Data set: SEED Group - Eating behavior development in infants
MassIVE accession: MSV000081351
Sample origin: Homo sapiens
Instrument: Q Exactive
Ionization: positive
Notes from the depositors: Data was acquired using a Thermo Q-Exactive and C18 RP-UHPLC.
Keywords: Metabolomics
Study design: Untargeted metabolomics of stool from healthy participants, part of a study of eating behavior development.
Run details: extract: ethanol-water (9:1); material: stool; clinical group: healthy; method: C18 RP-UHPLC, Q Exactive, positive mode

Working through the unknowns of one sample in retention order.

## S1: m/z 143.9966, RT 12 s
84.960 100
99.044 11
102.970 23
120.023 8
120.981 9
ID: Likely inorganic or metal-containing ion. This scan alone may not settle the call. Estimated probability 0.78.

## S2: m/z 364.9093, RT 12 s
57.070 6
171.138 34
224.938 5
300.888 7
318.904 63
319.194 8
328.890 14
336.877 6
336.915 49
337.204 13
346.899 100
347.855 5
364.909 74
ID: Likely inorganic or metal-containing ion. Estimated probability 0.80.

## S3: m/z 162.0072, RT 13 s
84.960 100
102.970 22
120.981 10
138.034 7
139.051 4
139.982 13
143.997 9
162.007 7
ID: Likely metal adduct ion. Estimated probability 0.64.

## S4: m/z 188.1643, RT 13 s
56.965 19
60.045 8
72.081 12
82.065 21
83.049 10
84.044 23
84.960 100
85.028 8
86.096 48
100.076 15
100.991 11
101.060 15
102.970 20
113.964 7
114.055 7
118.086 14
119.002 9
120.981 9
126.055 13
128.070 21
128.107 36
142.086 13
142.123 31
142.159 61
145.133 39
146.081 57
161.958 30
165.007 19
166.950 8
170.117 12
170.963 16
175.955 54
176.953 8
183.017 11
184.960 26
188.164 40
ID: Ion C10H22NO2+, likely [M+H]+ of C10H21NO2; structure open. Some main peaks are unassigned, so the spectrum may be mixed.

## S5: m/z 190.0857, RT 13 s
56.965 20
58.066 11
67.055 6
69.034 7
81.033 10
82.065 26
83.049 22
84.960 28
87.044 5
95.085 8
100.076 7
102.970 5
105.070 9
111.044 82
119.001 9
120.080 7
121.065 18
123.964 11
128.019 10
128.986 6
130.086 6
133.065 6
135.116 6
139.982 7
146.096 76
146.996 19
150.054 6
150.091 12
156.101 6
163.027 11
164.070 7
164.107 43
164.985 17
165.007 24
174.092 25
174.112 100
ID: Ion formula probably C11H12NO2+. Some main peaks are unassigned, so the spectrum may be mixed.

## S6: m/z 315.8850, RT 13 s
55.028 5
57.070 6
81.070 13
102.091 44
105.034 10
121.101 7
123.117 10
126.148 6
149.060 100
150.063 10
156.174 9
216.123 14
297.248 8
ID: Likely inorganic or metal-containing ion. This scan alone may not settle the call. Estimated probability 0.78.

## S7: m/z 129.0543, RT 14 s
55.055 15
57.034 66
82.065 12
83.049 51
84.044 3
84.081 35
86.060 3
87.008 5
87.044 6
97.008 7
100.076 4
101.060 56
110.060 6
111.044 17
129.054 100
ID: Neutral losses: H2O to 111.044, CO to 101.060, CH2O2 to 83.049, C2H2O3 to 55.055. Small ions: 111.044 C6H7O2+, 101.060 C5H9O2+, 87.044 C4H7O2+, 87.008 C3H3O3+, 84.044 C4H6NO+, 83.049 C5H7O+, 57.034 C3H5O+, 55.055 C4H7+.

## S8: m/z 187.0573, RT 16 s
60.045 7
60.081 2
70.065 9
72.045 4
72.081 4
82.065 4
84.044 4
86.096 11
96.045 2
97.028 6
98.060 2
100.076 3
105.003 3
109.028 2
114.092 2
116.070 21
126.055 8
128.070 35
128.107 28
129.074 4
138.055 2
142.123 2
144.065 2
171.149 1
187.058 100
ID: Small ions: 84.044 C4H6NO+, 82.065 C5H8N+.
